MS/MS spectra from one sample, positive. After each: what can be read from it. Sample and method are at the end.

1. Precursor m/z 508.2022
strong (>30%): 166.0849 [C9H12NO2+] 120.0797 [C8H10N+]
medium (5-30%): 167.0880 121.0830 149.0582 [C9H9O2+]
weak (<5%): 131.0484 [C9H7O+]
Assignment: Best ion formula, uncertain: C21H34NO13+. Another ion of the same compound would help confirm this. Estimated probability 0.79. RT 0.5 min.

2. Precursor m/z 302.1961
strong (>30%): 120.0797 [C8H10N+] 129.1011
medium (5-30%): 84.0810 [C5H10N+] 103.0542 [C8H7+] 121.0829
weak (<5%): 116.0696 [C5H10NO2+] 86.0965 [C5H12N+] 244.1659 130.1037 219.1472
Assignment: Likely formula C15H27NO5 ([M+H]+, ion C15H28NO5+). A better scan would help confirm this. Estimated probability 0.88. RT 3.6 min.

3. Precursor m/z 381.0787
strong (>30%): 203.0515 [C6H12NaO6+]
medium (5-30%): 205.0677 381.0788 [precursor]
weak (<5%): 204.0556
Assignment: The ion is C15H18NaO10+. A better scan would help confirm this. Estimated probability 0.91. RT 0.3 min.

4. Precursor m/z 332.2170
strong (>30%): 173.1271 [C8H17N2O2+] 86.0964 [C5H12N+]
medium (5-30%): 120.0802 [C8H10N+] 136.0748 [C8H10NO+] 128.1057 [C7H14NO+] 174.1312
weak (<5%): 201.1219 [C9H17N2O3+] 132.0994 245.1836
Assignment: Tentatively Ser-Ile-Leu, CCC(C)C(NC(=O)C(N)CO)C(=O)NC(CC(C)C)C(=O)O or a related isomer (C15H29N3O5, [M+H]+). Estimated probability 0.51. RT 3.5 min.
Ranked candidates for C15H29N3O5 [M+H]+: 16% Ser-Ile-Ile, CCC(C)C(NC(=O)C(NC(=O)C(N)CO)C(C)CC)C(=O)O | 10% Ser-Ile-Leu, CCC(C)C(NC(=O)C(N)CO)C(=O)NC(CC(C)C)C(=O)O | 4% Ser-Leu-Leu, CC(C)CC(NC(=O)C(CC(C)C)NC(=O)C(N)CO)C(=O)O | 4% Ser-Leu-Ile, CCC(C)C(NC(=O)C(CC(C)C)NC(=O)C(N)CO)C(=O)O | 66% none of these

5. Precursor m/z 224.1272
strong (>30%): 121.0271 [C7H5O2+] 165.0540 [C9H9O3+]
medium (5-30%): 110.0695 122.0300 120.0556 190.0597 120.0801 [C8H10N+] 180.0745 116.0709 [C5H10NO2+] 191.0895 134.0669 137.0807
Assignment: Likely formula C12H18NO3 ([M]+, ion C12H18NO3+). Estimated probability 0.71. RT 0.7 min.
Ranked candidates for C12H18NO3 [M]+: 29% 4-Hydroxybenzoylcholine, C[N+](C)(C)CCOC(=O)c1ccc(O)cc1 | 71% none of these

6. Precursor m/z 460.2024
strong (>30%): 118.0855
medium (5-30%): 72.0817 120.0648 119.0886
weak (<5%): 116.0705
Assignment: Low-mass fragments fit 120.0648 C4H10NO3+, 118.0855 C5H12NO2+, 72.0817 C4H10N+. Candidate ion formulas, none certain: C17H34NO13+ 0.61; C21H34NO8S+ 0.08. RT 0.3 min.

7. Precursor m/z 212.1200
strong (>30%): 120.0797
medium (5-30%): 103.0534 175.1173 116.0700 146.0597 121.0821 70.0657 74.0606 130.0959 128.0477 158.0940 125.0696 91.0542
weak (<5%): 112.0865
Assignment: Low-mass fragments fit 91.0542 C7H7+, 70.0657 C4H8N+. RT 0.4 min.

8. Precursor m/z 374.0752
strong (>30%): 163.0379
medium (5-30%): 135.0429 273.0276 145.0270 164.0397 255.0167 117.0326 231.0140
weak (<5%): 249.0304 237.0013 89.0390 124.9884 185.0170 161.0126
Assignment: No confident match or formula. RT 2.1 min.

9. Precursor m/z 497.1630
strong (>30%): 335.0944 497.1632 [precursor] 131.0478 [C9H7O+] 333.0782
medium (5-30%): 163.0738 [C10H11O2+] 336.0971 163.0392 [C9H7O3+] 103.0534 [C8H7+] 177.0532 [C10H9O3+] 275.0734 185.0595 [C12H9O2+] 136.0738 334.0804
weak (<5%): 249.0266 337.0935 279.0448 [C11H12NaO7+] 393.0915 145.0240
Assignment: Likely formula C21H30O12 ([M+Na]+, ion C21H30NaO12+). Likely class: Fatty Acyls. Estimated probability 0.97. RT 3.3 min.
Ranked candidates for C21H30O12 [M+Na]+: 14% COc1cc(C=CCOC2OC(COC3OCC(O)(CO)C3O)C(O)C(O)C2O)ccc1O | 86% none of these

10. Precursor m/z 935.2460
strong (>30%): 287.0536 [C15H11O6+]
medium (5-30%): 449.1068 773.1929 288.0570 935.2471 [precursor] 774.1984 932.2524
weak (<5%): 931.2539 271.0583 450.1120
Assignment: Tentatively Cyanidin 3-(caffeoyl-sophoroside) 5-glucoside, O=C(C=Cc1ccc(O)c(O)c1)OCC1OC(OC2C(Oc3cc4c(OC5OC(CO)C(O)C(O)C5O)cc(O)cc4[o+]c3-c3ccc(O)c(O)c3)OC(CO)C(O)C2O)C(O)C(O)C1O or a related isomer (C42H47O24, [M]+). Estimated probability 0.52. RT 3.6 min.
Ranked candidates for C42H47O24 [M]+: 28% Cyanidin 3-(caffeoyl-sophoroside) 5-glucoside, O=C(C=Cc1ccc(O)c(O)c1)OCC1OC(OC2C(Oc3cc4c(OC5OC(CO)C(O)C(O)C5O)cc(O)cc4[o+]c3-c3ccc(O)c(O)c3)OC(CO)C(O)C2O)C(O)C(O)C1O | 27% Cyanidin 3-(6''-caffeylsophoroside)-5-glucoside, O=C(C=Cc1ccc(O)c(O)c1)OCC1OC(Oc2cc3c(OC4OC(CO)C(O)C(O)C4O)cc(O)cc3[o+]c2-c2ccc(O)c(O)c2)C(OC2OC(CO)C(O)C(O)C2O)C(O)C1O | 45% none of these

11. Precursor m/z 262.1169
strong (>30%): 159.0915 [C10H11N2+] 144.0806 [C10H10N+] 132.0796 [C9H10N+]
medium (5-30%): 170.0592 [C11H8NO+] 142.0641 [C10H8N+] 130.0616 203.0798 [C11H11N2O2+] 133.0830 117.0566 115.0537 [C9H7+] 160.0925 143.0703 171.0623
weak (<5%): 86.0950 [C5H12N+] 131.0540 145.0842 157.0748 [C10H9N2+]
Assignment: [M+H]+ of C13H15N3O3; probably Trp-gly, NC(Cc1c[nH]c2ccccc12)C(=O)NCC(=O)O or a near isomer. Likely class: Carboxylic acids and derivatives. Estimated probability 0.88. RT 1.1 min.
Ranked candidates for C13H15N3O3 [M+H]+: 88% Trp-gly, NC(Cc1c[nH]c2ccccc12)C(=O)NCC(=O)O | 12% none of these

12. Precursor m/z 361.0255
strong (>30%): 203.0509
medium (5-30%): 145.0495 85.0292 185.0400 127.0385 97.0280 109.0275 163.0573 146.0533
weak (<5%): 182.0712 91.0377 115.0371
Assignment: Likely inorganic or metal-containing ion. A better scan would help confirm this. Estimated probability 0.78. RT 0.2 min.

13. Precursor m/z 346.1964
strong (>30%): 151.0384 [C8H7O3+] 152.0421 185.1649 [C10H21N2O+]
medium (5-30%): 86.0959 [C5H12N+] 72.0815 [C4H10N+] 160.0790
Assignment: Likely formula C15H27N3O6 ([M+H]+, ion C15H28N3O6+). A better scan would help confirm this. Estimated probability 0.92. RT 0.7 min.
Ranked candidates for C15H27N3O6 [M+H]+: 30% Leu-Val-Asp, CC(C)CC(N)C(=O)NC(C(=O)NC(CC(=O)O)C(=O)O)C(C)C | 9% Ile-Val-Asp, CCC(C)C(N)C(=O)NC(C(=O)NC(CC(=O)O)C(=O)O)C(C)C | 61% none of these

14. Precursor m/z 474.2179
strong (>30%): 132.1014 [C6H14NO2+] 86.0967 [C5H12N+]
medium (5-30%): 133.1045 130.0480 [C5H8NO3+] 311.1032 163.0396 133.0589 129.1004
weak (<5%): 230.0783 [C13H12NO3+] 256.0771
Assignment: Best ion formula, uncertain: C18H36NO13+. Another ion of the same compound would help confirm this. Estimated probability 0.58. RT 0.4 min.

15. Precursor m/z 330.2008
strong (>30%): 116.0697 [C5H10NO2+] 86.0961 [C5H12N+] 187.1431 [C9H19N2O2+] 217.1175 [C9H17N2O4+]
medium (5-30%): 142.1208 [C8H16NO+] 152.1049 [C9H14NO+] 227.1019 [C10H15N2O4+] 199.1045 [C9H15N2O3+] 117.0726 70.0665 215.1389 [C10H19N2O3+] 142.0840 [C7H12NO2+] 218.1219 114.0512
weak (<5%): 188.1451 74.0610 153.1001 [C8H13N2O+]
Assignment: Tentatively Ile-Thr-Pro, CCC(C)C(N)C(=O)NC(C(=O)N1CCCC1C(=O)O)C(C)O or a related isomer (C15H27N3O5, [M+H]+). Estimated probability 0.52. RT 1.0 min.
Ranked candidates for C15H27N3O5 [M+H]+: 25% Ile-Thr-Pro, CCC(C)C(N)C(=O)NC(C(=O)N1CCCC1C(=O)O)C(C)O | 13% Leu-Thr-Pro, CC(C)CC(N)C(=O)NC(C(=O)N1CCCC1C(=O)O)C(C)O | 62% none of these

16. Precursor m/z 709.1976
strong (>30%): 163.0377 [C9H7O3+] 193.0482 [C10H9O4+]
medium (5-30%): 164.0409 194.0518
weak (<5%): 355.0992 [C16H19O9+]
Assignment: Tentatively Chlorogenic Acid, O=C(C=Cc1ccc(O)c(O)c1)OC1CC(O)(C(=O)O)CC(O)C1O or a related isomer (C16H18O9, [2M+H]+). Another ion of the same compound would help confirm this. Estimated probability 0.61. RT 2.3 min.

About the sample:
Source given for the study: food metagenome
Acquired on: maXis
Food category: food_source_plant
Method: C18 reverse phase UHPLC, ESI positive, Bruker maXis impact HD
Extract: ethanol-water (19:1)
Setting: solid material, frozen
Material: Sweet_potato_baked_peel_eaten_fat_added_in_cooking
Title: GFOP - Food - Beverage - Data set 1
Accession: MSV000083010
